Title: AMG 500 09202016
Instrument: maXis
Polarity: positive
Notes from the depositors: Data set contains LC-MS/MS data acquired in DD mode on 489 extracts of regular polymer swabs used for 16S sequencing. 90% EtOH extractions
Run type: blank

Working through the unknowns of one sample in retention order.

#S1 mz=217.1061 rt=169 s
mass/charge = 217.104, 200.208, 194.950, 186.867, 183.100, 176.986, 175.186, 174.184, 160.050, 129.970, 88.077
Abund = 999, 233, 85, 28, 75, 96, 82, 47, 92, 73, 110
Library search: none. Formula: undetermined.

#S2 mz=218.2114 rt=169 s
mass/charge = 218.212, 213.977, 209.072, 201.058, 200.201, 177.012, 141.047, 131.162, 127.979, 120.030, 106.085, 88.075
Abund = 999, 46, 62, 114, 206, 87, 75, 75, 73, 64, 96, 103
The ion is C12H28NO2+.

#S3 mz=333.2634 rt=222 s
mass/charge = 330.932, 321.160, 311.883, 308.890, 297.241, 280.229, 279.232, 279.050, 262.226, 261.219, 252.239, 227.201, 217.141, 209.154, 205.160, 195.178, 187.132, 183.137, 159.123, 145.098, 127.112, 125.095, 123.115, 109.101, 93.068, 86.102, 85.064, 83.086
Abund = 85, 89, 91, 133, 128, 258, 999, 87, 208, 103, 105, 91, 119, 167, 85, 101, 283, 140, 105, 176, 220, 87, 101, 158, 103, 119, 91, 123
Best ion formula, uncertain: C18H37O5+. Class: Fatty Acyls. Confidence 0.86.
Peak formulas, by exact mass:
  83.086 = C6H11+
  85.064 = C5H9O+
  109.101 = C8H13+
  125.095 = C8H13O+
  127.112 = C8H15O+
  183.137 = C11H19O2+ (loss of C7H18O3)
  187.132 = C10H19O3+ (loss of C8H18O2)
  227.201 = C14H27O2+ (loss of C4H10O3)
  261.219 = C18H29O+ (loss of H8O4)
  279.232 = C18H31O2+ (loss of 3 H2O)
  297.241 = C18H33O3+ (loss of 2 H2O)
Chance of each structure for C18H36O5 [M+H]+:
  Isophloionolic acid, O=C(O)CCCCCCCC(O)C(O)CCCCCCCCO, p=0.15
  9,10,13-trihydroxystearic acid, CCCCCC(O)CCC(O)C(O)CCCCCCCC(=O)O, p=0.05
  9,10,12-trihydroxyoctadecanoic acid, CCCCCCC(O)CC(O)C(O)CCCCCCCC(=O)O, p=0.05
  not listed, p=0.75

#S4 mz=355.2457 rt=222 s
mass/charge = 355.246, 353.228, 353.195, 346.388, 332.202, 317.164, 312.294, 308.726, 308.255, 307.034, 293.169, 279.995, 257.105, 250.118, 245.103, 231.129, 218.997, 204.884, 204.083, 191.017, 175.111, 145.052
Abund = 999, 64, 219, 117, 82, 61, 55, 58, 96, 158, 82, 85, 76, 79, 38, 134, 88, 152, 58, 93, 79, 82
Best ion formula, uncertain: C18H36NaO5+. Another ion of the same compound would help confirm this.

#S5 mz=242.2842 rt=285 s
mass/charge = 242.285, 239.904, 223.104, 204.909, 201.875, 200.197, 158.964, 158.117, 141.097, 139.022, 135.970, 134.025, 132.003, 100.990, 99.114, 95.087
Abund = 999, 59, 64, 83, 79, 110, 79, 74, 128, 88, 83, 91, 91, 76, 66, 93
Best ion formula, uncertain: C16H36N+.

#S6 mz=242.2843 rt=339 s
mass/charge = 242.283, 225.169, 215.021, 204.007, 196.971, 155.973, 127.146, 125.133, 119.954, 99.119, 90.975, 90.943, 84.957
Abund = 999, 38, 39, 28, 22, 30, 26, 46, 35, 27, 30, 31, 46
Best ion formula, uncertain: C16H36N+.

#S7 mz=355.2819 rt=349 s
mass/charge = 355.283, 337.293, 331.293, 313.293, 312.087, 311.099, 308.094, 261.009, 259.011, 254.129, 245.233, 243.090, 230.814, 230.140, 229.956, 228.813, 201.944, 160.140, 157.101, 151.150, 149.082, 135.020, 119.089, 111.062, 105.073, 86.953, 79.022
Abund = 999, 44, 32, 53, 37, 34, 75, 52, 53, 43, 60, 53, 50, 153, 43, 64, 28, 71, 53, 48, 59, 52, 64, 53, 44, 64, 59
Best ion formula, uncertain: C21H39O4+. This scan alone may not settle the call.

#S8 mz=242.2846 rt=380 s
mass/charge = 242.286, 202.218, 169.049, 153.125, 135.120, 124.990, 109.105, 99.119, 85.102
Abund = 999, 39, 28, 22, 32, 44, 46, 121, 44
The ion is C16H36N+.

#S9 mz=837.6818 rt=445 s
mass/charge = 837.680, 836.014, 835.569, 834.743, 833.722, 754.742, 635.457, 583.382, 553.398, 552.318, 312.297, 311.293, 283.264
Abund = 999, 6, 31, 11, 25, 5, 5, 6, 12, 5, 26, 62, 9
Best ion formula, uncertain: C48H94NaO9+.

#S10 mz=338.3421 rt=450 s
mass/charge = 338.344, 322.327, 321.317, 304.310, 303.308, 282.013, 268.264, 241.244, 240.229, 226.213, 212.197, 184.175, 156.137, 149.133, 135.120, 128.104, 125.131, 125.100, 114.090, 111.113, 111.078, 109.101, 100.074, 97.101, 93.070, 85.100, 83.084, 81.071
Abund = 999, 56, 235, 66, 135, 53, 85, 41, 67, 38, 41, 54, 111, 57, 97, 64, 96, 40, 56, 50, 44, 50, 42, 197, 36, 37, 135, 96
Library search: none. Formula: undetermined. Losses from the precursor: NH3 to 321.317.

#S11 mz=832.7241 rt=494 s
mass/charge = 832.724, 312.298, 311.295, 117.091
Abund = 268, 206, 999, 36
Best ion formula, uncertain: C48H98NO9+. Confidence 0.52.
Peak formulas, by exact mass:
  311.295 = C20H39O2+
  832.724 = C48H98NO9+ precursor
Chance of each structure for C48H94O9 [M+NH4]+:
  CCCCCCCCCCCCCCCCCC(=O)OCCOCCOCCOCCOCCOCCOC(=O)CCCCCCCCCCCCCCCCC, p=0.44
  not listed, p=0.56

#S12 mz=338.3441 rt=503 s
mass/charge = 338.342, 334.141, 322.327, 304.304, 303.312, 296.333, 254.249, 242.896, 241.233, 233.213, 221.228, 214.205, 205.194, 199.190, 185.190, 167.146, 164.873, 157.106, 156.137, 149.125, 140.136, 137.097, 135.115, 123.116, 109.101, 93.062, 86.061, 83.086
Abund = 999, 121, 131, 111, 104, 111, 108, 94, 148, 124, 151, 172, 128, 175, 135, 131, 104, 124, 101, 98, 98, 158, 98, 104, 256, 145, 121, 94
Best ion formula, uncertain: C22H44NO+. This scan alone may not settle the call.

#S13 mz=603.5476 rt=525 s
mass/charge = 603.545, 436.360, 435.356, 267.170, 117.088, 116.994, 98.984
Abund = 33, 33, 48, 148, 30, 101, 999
Best ion formula, uncertain: C36H76O4P+. This scan alone may not settle the call. Confidence 0.76.
Peak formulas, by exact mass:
  98.984 = H4O4P+
  435.356 = C24H52O4P+ (loss of C12H24)
  603.545 = C36H76O4P+ precursor
Chance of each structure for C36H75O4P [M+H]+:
  Distearyl phosphate, CCCCCCCCCCCCCCCCCCOP(=O)(O)OCCCCCCCCCCCCCCCCCC, p=0.20
  tridodecyl phosphate, CCCCCCCCCCCCOP(=O)(OCCCCCCCCCCCC)OCCCCCCCCCCCC, p=0.11
  tris(5-propan-2-ylnonan-5-yl) phosphate, CCCCC(CCCC)(OP(=O)(OC(CCCC)(CCCC)C(C)C)OC(CCCC)(CCCC)C(C)C)C(C)C, p=0.03
  not listed, p=0.66

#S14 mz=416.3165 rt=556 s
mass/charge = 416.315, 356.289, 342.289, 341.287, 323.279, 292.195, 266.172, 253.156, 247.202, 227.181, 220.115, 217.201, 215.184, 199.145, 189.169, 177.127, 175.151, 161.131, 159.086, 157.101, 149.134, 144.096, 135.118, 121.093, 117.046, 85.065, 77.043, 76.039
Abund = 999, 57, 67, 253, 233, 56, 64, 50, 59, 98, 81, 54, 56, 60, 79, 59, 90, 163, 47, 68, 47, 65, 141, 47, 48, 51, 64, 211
The ion is C26H42NO3+.

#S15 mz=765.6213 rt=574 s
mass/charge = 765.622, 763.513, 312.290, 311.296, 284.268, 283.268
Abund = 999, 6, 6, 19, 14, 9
Best ion formula, uncertain: C46H85O8+. This scan alone may not settle the call.

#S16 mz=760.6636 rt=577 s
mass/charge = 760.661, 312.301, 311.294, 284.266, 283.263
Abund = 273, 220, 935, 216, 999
[M+NH4]+ of C44H86O8; a weak lead is CCCCCCCCCCCCCCCCCC(=O)OCCOCCOCCOCCOCCOC(=O)CCCCCCCCCCCCCCC or something close to it. Class: Glycerolipids. Confidence 0.52.
Peak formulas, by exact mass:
  283.263 = C18H35O2+
  311.294 = C20H39O2+
  760.661 = C44H90NO8+ precursor
Chance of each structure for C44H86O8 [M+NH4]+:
  CCCCCCCCCCCCCCCCCC(=O)OCCOCCOCCOCCOCCOC(=O)CCCCCCCCCCCCCCC, p=0.46
  not listed, p=0.54

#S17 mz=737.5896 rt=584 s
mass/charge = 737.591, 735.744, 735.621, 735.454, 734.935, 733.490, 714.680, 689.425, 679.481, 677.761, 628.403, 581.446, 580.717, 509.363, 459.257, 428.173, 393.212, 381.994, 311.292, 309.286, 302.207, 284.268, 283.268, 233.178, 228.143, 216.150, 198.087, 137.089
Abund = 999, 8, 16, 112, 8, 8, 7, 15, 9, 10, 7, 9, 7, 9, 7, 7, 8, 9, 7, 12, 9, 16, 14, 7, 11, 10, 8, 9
Best ion formula, uncertain: C44H81O8+. This scan alone may not settle the call.

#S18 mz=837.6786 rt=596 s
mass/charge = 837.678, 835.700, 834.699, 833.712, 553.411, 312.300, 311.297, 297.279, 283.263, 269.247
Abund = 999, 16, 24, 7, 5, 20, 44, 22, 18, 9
Best ion formula, uncertain: C48H94NaO9+. Another ion of the same compound would help confirm this.

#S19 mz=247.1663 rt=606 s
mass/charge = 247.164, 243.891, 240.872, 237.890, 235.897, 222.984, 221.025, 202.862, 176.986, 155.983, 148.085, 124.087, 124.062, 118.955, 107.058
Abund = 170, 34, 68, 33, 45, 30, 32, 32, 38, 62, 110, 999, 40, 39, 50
The ion is C12H19N6+. This scan alone may not settle the call. Confidence 0.97.
Peak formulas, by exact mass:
  124.087 = C6H10N3+ (loss of C6H9N3)
  247.164 = C12H19N6+ precursor
